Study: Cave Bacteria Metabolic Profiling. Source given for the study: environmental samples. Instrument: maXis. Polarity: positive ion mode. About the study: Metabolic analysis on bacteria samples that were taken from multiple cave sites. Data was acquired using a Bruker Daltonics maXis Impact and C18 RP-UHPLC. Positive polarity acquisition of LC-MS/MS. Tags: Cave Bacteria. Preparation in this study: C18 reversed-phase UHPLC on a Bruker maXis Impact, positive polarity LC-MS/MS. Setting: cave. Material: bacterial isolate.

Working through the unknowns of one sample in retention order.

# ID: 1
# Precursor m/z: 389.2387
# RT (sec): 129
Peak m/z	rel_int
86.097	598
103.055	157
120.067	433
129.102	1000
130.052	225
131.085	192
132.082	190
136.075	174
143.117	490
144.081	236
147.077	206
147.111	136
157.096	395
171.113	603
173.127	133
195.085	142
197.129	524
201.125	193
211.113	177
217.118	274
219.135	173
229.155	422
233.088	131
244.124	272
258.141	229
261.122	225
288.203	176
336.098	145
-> Ion C17H33N4O6+, likely [M+H]+ of C17H32N4O6; structure open. This scan alone may not settle the call. (p = 0.86).
Annotated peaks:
  86.097 = C5H12N+
  103.055 = C8H7+
  120.067 = C4H10NO3+
  129.102 = C6H13N2O+
  131.085 = C10H11+
  132.082 = C9H10N+
  136.075 = C8H10NO+
  143.117 = C7H15N2O+
  144.081 = C10H10N+
  147.077 = C5H11N2O3+
  147.111 = C6H15N2O2+
  157.096 = C7H13N2O2+
  171.113 = C8H15N2O2+
  173.127 = C8H17N2O2+
  197.129 = C10H17N2O2+
  211.113 = C15H15O+
  217.118 = C9H17N2O4+
  219.135 = C9H19N2O4+
  229.155 = C11H21N2O3+
  233.088 = C7H13N4O5+

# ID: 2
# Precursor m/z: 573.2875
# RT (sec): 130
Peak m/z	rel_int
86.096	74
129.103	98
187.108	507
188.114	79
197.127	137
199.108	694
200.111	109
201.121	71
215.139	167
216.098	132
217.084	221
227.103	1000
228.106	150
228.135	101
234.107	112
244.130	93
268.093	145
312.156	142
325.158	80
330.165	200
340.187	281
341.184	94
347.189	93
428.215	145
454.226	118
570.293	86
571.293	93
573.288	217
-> Ion C24H41N6O10+, likely [M+H]+ of C24H40N6O10; structure open. (p = 0.90).
Annotated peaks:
  86.096 = C5H12N+
  129.103 = C6H13N2O+
  187.108 = C8H15N2O3+
  199.108 = C9H15N2O3+
  215.139 = C10H19N2O3+
  216.098 = C8H14N3O4+
  228.135 = C10H18N3O3+
  234.107 = C8H16N3O5+
  244.130 = C10H18N3O4+
  268.093 = C11H14N3O5+
  325.158 = C12H25N2O8+
  454.226 = C20H32N5O7+
  573.288 = C24H41N6O10+ precursor

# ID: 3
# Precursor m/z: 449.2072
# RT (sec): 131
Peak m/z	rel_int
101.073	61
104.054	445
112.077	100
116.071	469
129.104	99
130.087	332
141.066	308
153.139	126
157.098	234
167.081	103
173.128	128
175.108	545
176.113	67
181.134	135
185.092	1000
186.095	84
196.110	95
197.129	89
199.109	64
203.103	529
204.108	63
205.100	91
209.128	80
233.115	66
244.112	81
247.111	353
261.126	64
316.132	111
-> Tentatively CSCCC(NC(=O)C(NC(=O)C(N)C(C)O)C(C)O)C(=O)N1CCCC1C(=O)O or a related isomer (C18H32N4O7S, [M+H]+). Likely class: Carboxylic acids and derivatives. (p = 0.57).
Chance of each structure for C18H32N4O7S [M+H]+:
  CSCCC(NC(=O)C(NC(=O)C(N)C(C)O)C(C)O)C(=O)N1CCCC1C(=O)O (57%)
  other (43%)
Annotated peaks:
  104.054 = C4H10NS+
  112.077 = C6H10NO+
  116.071 = C5H10NO2+
  130.087 = C6H12NO2+
  141.066 = C6H9N2O2+
  153.139 = C9H17N2+
  157.098 = C7H13N2O2+
  167.081 = C8H11N2O2+
  173.128 = C8H17N2O2+
  175.108 = C7H15N2O3+
  181.134 = C10H17N2O+
  185.092 = C8H13N2O3+
  197.129 = C10H17N2O2+
  199.109 = C9H15N2O3+
  203.103 = C8H15N2O4+
  209.128 = C11H17N2O2+
  233.115 = C9H17N2O5+
  247.111 = C10H19N2O3S+
  261.126 = C11H21N2O3S+

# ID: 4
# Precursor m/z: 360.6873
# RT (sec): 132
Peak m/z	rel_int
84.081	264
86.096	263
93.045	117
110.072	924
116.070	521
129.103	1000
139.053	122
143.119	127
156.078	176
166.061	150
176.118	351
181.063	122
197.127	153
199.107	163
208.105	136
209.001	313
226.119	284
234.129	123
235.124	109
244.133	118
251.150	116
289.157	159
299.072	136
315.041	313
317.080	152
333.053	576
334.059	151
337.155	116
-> Small ions: 116.070 C5H10NO2+, 86.096 C5H12N+, 84.081 C5H10N+. Often a marker: 86.096 (leucine or isoleucine immonium), 84.081 (lysine or pipecolate immonium); isomers are possible.

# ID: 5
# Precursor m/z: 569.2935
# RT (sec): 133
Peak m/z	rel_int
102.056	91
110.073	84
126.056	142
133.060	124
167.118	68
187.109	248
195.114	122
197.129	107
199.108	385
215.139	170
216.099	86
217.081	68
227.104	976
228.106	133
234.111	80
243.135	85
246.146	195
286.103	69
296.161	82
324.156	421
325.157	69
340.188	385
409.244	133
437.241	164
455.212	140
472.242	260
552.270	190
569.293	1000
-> Ion C25H41N6O9+, likely [M+H]+ of C25H40N6O9; structure open. Likely class: Polypeptides. (p = 0.85).
Chance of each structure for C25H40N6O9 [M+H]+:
  CCC(C)C(NC(=O)C(CCC(=O)O)NC(=O)C1CCCN1C(=O)C1CCCN1)C(=O)NC(CC(N)=O)C(=O)O (20%)
  CC(C)CC(NC(=O)C(CCC(=O)O)NC(=O)C1CCCN1C(=O)C1CCCN1)C(=O)NC(CC(N)=O)C(=O)O (in silico) (4%)
  other (76%)
Annotated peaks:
  102.056 = C4H8NO2+
  126.056 = C6H8NO2+
  133.060 = C4H9N2O3+
  167.118 = C9H15N2O+
  187.109 = C8H15N2O3+
  195.114 = C10H15N2O2+
  197.129 = C10H17N2O2+
  199.108 = C9H15N2O3+
  215.139 = C10H19N2O3+
  216.099 = C8H14N3O4+
  246.146 = C10H20N3O4+
  296.161 = C14H22N3O4+
  324.156 = C15H22N3O5+
  455.212 = C20H31N4O8+
  472.242 = C20H34N5O8+
  552.270 = C25H38N5O9+
  569.293 = C25H41N6O9+ precursor

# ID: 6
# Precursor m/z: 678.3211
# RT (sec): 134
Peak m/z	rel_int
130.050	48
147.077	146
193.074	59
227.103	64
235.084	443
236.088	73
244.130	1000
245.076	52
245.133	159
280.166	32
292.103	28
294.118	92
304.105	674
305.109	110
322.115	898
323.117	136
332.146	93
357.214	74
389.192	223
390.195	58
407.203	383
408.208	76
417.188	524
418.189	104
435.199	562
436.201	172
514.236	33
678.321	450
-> Tentative composition C29H44N9O10+. (p = 0.61).
Annotated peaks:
  130.050 = C5H8NO3+
  147.077 = C5H11N2O3+
  678.321 = C29H44N9O10+ precursor

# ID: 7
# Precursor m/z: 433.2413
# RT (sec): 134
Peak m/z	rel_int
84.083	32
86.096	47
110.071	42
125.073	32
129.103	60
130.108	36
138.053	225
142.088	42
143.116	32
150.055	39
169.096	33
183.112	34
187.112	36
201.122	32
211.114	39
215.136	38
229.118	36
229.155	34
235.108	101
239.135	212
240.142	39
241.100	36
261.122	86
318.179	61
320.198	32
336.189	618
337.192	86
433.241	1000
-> Tentatively CC(C)C(N)C(=O)NC(C(=O)N1CCCC1C(=O)N1CCCC1C(=O)O)C(C)C or a related isomer (C20H34N4O5, [M+Na]+). Likely class: Polypeptides. (p = 0.51).
Chance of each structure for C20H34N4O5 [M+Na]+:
  CC(C)C(N)C(=O)NC(C(=O)N1CCCC1C(=O)N1CCCC1C(=O)O)C(C)C (36%)
  other (64%)
Annotated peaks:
  86.096 = C5H12N+
  129.103 = C6H13N2O+
  142.088 = C7H12NO2+
  150.055 = C8H8NO2+
  187.112 = C13H15O+
  211.114 = C15H15O+
  215.136 = C8H20N2NaO3+
  433.241 = C20H34N4NaO5+ precursor

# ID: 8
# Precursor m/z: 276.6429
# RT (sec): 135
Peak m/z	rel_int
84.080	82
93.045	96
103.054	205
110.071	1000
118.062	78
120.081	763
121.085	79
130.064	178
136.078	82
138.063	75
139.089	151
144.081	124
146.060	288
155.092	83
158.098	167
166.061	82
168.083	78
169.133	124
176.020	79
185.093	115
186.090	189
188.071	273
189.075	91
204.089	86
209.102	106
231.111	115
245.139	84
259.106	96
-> Unassigned.
